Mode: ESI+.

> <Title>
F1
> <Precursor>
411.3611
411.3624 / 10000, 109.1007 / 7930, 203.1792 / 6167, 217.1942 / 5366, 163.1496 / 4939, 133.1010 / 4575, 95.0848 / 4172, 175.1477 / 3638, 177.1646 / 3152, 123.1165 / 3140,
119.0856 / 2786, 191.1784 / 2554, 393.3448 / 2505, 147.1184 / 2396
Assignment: C29H47O+; most likely C29H46O as [M+H]+. No structure assigned. (p = 0.83). Elutes at 6.3 min.
Structure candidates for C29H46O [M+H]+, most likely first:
- CC1(C)CCC2CCC3(C)C(=CCC4C5(C)CCC(=O)C(C)(C)C5CCC43C)C2C1 29%
- CC1CCC2(C)CCC3(C)C(=CCC4C5(C)CCC(=O)C(C)C5CCC43C)C2C1C 3%
- none of these 68%
Peaks:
- m/z 95.0848 C7H11+
- m/z 109.1007 C8H13+
- m/z 119.0856 C9H11+
- m/z 123.1165 C9H15+
- m/z 133.1010 C10H13+
- m/z 175.1477 C13H19+
- m/z 177.1646 C13H21+
- m/z 203.1792 C15H23+
- m/z 217.1942 C16H25+
- m/z 411.3624 C29H47O+ precursor

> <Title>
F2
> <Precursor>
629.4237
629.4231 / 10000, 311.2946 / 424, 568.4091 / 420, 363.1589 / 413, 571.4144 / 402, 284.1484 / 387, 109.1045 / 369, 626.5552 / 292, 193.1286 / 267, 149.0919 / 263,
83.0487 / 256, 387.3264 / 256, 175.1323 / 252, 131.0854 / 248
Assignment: The ion is C32H62NaO10+. This scan alone may not settle the call. Elutes at 6.4 min.

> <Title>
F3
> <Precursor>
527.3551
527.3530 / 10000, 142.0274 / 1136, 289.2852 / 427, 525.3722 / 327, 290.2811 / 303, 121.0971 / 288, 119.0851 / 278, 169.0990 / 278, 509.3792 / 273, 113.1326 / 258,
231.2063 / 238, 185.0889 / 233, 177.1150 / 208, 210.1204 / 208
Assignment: Fragments with one fitting formula: 121.0971 C4H13N2O2+, 119.0851 C9H11+, 113.1326 C8H17+. Formula: undetermined. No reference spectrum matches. Elutes at 6.4 min.

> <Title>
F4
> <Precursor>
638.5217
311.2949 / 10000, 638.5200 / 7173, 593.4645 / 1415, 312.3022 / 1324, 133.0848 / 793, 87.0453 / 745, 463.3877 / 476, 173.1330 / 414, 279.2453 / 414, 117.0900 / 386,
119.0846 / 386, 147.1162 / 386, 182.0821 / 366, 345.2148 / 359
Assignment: [M+NH4]+ of C34H68O9; a weak lead is CCCCCCCCCCCCCCCCCC(=O)OCCOCCOCCOCCOCCOCCOCCOCC or something close to it. This scan alone may not settle the call. (p = 0.50). Elutes at 6.4 min.
Structure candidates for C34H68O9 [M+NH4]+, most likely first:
- CCCCCCCCCCCCCCCCCC(=O)OCCOCCOCCOCCOCCOCCOCCOCC 50%
- none of these 50%
Peaks:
- m/z 173.1330 C13H17+
- m/z 311.2949 C20H39O2+
- m/z 593.4645 C32H65O9+ (loss of C2H7N)
- m/z 638.5200 C34H72NO9+ precursor

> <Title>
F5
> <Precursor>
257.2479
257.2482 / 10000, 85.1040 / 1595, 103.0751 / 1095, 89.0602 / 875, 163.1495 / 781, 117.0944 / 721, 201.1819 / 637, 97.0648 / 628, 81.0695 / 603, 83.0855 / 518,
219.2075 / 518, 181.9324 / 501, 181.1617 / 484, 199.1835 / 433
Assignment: The ion is C16H33O2+. Elutes at 6.5 min.

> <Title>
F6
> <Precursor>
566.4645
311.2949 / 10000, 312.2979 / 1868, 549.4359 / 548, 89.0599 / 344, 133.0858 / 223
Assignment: [M+NH4]+ of C30H60O8; probably CCCCCCCCCCCCCCCCCC(=O)OCCOCCOCCOCCOCCOCCO or a near isomer. Likely class: Fatty Acyls. (p = 0.72). Elutes at 6.5 min.
Structure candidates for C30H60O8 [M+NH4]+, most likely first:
- CCCCCCCCCCCCCCCCCC(=O)OCCOCCOCCOCCOCCOCCO 72%
- none of these 28%
Peaks:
- m/z 311.2949 C20H39O2+
- m/z 549.4359 C30H61O8+ (loss of NH3)

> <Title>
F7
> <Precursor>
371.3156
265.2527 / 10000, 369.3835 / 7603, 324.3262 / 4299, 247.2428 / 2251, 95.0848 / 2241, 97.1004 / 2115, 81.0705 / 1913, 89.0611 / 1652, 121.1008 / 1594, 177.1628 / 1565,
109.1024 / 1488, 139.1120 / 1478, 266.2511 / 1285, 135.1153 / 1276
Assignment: Tentative composition C22H43O4+. Elutes at 6.5 min.

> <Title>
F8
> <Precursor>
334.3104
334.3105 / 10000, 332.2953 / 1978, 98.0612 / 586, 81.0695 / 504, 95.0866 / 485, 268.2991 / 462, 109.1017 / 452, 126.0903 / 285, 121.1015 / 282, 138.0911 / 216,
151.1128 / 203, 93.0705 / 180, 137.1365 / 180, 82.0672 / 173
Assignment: The ion is C22H40NO+. Elutes at 6.5 min.

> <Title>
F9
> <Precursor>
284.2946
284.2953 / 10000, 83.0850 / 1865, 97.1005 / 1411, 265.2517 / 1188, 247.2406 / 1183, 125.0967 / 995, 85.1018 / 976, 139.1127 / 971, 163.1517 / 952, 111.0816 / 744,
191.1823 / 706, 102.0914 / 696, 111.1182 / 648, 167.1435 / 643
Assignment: C18H38NO+; most likely C18H37NO as [M+H]+. No structure assigned. Elutes at 6.6 min.

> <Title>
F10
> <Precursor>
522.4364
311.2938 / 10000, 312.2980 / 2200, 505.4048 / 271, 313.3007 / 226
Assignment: The ion is C28H60NO7+. Much of the strong signal is not assigned to this ion. Elutes at 6.6 min.

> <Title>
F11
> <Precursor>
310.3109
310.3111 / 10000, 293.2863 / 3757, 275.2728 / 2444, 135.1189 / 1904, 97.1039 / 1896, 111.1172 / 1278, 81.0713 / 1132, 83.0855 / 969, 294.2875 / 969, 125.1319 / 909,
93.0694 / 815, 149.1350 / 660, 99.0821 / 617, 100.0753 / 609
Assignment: The ion is C20H40NO+. Elutes at 6.6 min.

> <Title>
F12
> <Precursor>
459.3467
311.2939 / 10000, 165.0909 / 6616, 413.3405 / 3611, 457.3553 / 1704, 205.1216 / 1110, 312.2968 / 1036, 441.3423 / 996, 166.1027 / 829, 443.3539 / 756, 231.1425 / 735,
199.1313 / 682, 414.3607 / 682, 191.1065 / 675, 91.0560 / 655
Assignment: C29H47O4+; most likely C29H46O4 as [M+H]+. No structure assigned. (p = 0.84). Elutes at 6.6 min.
Structure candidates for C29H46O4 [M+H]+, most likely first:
- CC(=CCCC(C)CCCC(C)CCCC1(C)CCc2c(C)c(O)c(C)c(C)c2O1)C(=O)O (in silico) 8%
- Cc1c(C)c2c(c(C=O)c1O)CCC(C)(C(=O)CCC(C)CCCC(C)CCCC(C)C)O2 5%
- none of these 87%
Peaks:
- m/z 165.0909 C10H13O2+
- m/z 191.1065 C12H15O2+
- m/z 205.1216 C13H17O2+
- m/z 311.2939 C20H39O2+
- m/z 413.3405 C28H45O2+ (loss of CH2O2)

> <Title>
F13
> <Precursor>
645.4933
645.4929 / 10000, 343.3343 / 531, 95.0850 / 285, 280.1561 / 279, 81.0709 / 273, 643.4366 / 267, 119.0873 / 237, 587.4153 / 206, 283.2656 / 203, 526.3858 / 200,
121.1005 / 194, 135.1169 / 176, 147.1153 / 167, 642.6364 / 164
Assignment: Fragments with one fitting formula: 135.1169 C10H15+, 121.1005 C9H13+, 95.0850 C7H11+. Formula: undetermined. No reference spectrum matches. Elutes at 6.7 min.

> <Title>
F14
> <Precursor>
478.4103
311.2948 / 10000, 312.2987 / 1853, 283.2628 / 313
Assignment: The ion is C26H56NO6+. Much of the strong signal is not assigned to this ion. Elutes at 6.7 min.

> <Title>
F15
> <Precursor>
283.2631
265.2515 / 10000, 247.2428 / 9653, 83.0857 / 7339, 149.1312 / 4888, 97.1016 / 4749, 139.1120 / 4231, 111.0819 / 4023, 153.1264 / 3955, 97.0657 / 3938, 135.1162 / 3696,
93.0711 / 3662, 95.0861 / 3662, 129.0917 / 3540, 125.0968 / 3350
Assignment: The ion is C18H35O2+. This scan alone may not settle the call. Elutes at 6.7 min.

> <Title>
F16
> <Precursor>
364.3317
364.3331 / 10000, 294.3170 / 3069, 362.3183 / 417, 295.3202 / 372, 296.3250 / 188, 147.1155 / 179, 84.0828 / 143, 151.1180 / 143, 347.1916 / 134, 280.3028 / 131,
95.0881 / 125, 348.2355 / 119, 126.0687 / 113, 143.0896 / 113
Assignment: Candidate ion formulas, none certain: C22H42N3O+ (30% of fragment height). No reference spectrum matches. Elutes at 6.7 min.

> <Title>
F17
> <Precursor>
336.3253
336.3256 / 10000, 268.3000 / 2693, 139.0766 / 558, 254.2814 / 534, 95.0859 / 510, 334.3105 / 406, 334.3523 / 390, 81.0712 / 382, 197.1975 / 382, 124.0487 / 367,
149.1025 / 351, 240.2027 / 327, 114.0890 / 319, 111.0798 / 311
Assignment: Tentative composition C22H42NO+. Elutes at 6.7 min.

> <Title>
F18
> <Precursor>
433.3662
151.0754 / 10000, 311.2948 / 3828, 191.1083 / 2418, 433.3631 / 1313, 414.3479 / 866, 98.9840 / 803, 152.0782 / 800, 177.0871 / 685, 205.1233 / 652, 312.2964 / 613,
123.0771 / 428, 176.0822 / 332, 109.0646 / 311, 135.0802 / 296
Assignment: Candidate ion formulas, none certain: C28H49O3+ (48% of fragment height). The first would be C28H48O3 as [M+H]+. Assuming C28H49O3+: assigned ions: 311.2948 C20H39O2+, 205.1233 C13H17O2+, 151.0754 C9H11O2+. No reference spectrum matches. Elutes at 6.8 min.

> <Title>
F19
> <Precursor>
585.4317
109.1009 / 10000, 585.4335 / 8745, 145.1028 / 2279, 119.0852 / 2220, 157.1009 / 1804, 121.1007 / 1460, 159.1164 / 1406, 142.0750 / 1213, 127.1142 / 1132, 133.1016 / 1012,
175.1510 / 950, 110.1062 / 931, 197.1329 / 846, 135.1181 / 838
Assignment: [M+H]+ of C40H56O3; a weak lead is Antheraxanthin, CC(C=CC=C(C)C=CC1=C(C)CC(O)CC1(C)C)=CC=CC=C(C)C=CC=C(C)C=CC12OC1(C)CC(O)CC2(C)C or something close to it. (p = 0.63). Elutes at 6.8 min.
Structure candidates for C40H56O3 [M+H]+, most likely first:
- capsanthin, CC(C=CC=C(C)C=CC(=O)C1(C)CC(O)CC1(C)C)=CC=CC=C(C)C=CC=C(C)C=CC1=C(C)CC(O)CC1(C)C 30%
- Antheraxanthin, CC(C=CC=C(C)C=CC1=C(C)CC(O)CC1(C)C)=CC=CC=C(C)C=CC=C(C)C=CC12OC1(C)CC(O)CC2(C)C 26%
- CC(=O)CCCC(C)(C)C(=O)C=CC(C)=CC=CC(C)=CC=CC=C(C)C=CC=C(C)C=CC12OC1(C)CCCC2(C)C 6%
- none of these 38%
Peaks:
- m/z 109.1009 C8H13+
- m/z 119.0852 C9H11+
- m/z 121.1007 C9H13+
- m/z 133.1016 C10H13+
- m/z 157.1009 C12H13+
- m/z 159.1164 C12H15+
- m/z 197.1329 C15H17+
- m/z 585.4335 C40H57O3+ precursor

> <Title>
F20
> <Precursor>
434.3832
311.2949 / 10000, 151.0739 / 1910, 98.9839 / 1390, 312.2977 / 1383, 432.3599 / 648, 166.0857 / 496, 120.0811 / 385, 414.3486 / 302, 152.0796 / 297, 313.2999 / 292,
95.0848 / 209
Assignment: The ion is C24H52NO5+. Much of the strong signal is not assigned to this ion. Elutes at 6.8 min.

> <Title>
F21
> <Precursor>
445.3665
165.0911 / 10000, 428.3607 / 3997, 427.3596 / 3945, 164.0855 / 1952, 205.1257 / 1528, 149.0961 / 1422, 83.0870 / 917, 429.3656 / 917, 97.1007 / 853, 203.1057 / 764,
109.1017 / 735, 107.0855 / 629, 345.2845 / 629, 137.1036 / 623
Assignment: C29H49O3+; most likely C29H48O3 as [M+H]+. No structure assigned. This scan alone may not settle the call. (p = 0.80). Elutes at 6.9 min.
Structure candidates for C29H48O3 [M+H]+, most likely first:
- Cc1c(C)c2c(c(C)c1O)CC(=O)C(C)(CCCC(C)CCCC(C)CCCC(C)C)O2 4%
- Cc1c(C)c2c(c(C)c1O)CCC(C)(CCCC(C)CCCC(C)CCCC(C)C=O)O2 (in silico) 3%
- Cc1c(C)c2c(c(C)c1O)CCC(C)(CCCC(C)CCCC(C)CCCC1(C)CO1)O2 (in silico) 3%
- none of these 90%
Peaks:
- m/z 97.1007 C7H13+
- m/z 107.0855 C8H11+
- m/z 109.1017 C8H13+
- m/z 149.0961 C10H13O+
- m/z 165.0911 C10H13O2+

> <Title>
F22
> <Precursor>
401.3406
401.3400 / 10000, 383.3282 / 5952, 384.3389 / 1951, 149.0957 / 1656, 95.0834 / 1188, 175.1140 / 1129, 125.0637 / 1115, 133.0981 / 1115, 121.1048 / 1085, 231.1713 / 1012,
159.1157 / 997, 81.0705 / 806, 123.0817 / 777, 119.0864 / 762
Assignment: The ion is C27H45O2+. Elutes at 6.9 min.

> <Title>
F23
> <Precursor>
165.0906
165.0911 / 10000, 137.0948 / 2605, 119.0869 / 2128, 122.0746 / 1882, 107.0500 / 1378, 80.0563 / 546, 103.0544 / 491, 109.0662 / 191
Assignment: C10H13O2+; most likely C10H12O2 as [M+H]+. No structure assigned. Elutes at 6.9 min.

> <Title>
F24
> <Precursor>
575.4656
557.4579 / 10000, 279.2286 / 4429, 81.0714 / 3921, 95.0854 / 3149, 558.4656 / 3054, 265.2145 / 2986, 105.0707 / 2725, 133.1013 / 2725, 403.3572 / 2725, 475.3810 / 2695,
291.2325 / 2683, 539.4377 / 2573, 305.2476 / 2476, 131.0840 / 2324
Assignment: Tentative composition C36H63O5+. (p = 0.80). Elutes at 6.9 min.
Peaks:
- m/z 95.0854 C7H11+
- m/z 105.0707 C8H9+
- m/z 133.1013 C10H13+
- m/z 291.2325 C19H31O2+
- m/z 305.2476 C20H33O2+
- m/z 403.3572 C27H47O2+
- m/z 557.4579 C36H61O4+ (loss of H2O)
- m/z 558.4656 C36H62O4+•

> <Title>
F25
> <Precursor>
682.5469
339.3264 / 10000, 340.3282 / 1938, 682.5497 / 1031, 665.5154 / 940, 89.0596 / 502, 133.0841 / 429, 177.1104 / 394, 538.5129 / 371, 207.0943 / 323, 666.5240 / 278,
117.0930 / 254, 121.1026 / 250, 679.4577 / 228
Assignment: Tentative composition C36H76NO10+. Another ion of the same compound would help confirm this. (p = 0.70). Elutes at 6.9 min.
Peaks:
- m/z 339.3264 C22H43O2+
- m/z 682.5497 C36H76NO10+ precursor

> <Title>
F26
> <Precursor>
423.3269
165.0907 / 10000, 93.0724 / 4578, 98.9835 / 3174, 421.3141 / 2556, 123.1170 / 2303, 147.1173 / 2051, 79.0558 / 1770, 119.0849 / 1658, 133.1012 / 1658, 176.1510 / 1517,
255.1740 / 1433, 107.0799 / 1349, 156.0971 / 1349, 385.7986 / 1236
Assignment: Tentative composition C29H43O2+. This scan alone may not settle the call. Much of the strong signal is not assigned to this ion. Elutes at 7.1 min.

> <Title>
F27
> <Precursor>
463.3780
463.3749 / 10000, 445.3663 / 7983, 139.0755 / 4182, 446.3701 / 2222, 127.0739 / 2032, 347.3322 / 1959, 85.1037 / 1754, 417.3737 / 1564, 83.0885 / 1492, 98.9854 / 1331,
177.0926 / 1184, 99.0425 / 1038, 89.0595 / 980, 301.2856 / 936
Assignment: Neutral losses: CH2O2 to 417.3737. Candidate ion formulas, none certain: C29H51O4+ (42% of fragment height). The first would be C29H50O4 as [M+H]+. Assuming C29H51O4+: main product ions: 445.3663 C29H49O3+, 417.3737 C28H49O2+, 347.3322 C24H43O+, 139.0755 C8H11O2+. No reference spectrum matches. Elutes at 7.1 min.

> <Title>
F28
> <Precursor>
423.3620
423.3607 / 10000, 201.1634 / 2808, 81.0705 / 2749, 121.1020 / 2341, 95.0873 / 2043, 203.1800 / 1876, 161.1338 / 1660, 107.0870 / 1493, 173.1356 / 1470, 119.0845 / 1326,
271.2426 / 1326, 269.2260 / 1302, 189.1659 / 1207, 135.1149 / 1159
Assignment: Tentative composition C30H47O+. Elutes at 7.1 min.

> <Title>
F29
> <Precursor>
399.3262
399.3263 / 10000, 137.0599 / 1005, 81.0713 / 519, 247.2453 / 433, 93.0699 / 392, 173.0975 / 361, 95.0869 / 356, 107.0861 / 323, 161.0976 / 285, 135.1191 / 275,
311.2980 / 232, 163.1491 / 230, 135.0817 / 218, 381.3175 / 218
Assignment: Tentative composition C27H43O2+. Elutes at 7.2 min.

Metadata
Species: Homo sapiens
Instrument: maXis
Study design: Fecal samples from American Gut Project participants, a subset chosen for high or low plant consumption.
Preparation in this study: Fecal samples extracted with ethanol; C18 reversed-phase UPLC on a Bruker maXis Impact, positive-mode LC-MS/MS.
Extract: ethanol
Material: feces
Method: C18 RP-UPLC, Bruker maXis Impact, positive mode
Project: AGP high/low plant consumption subset
Keywords: fecal, human
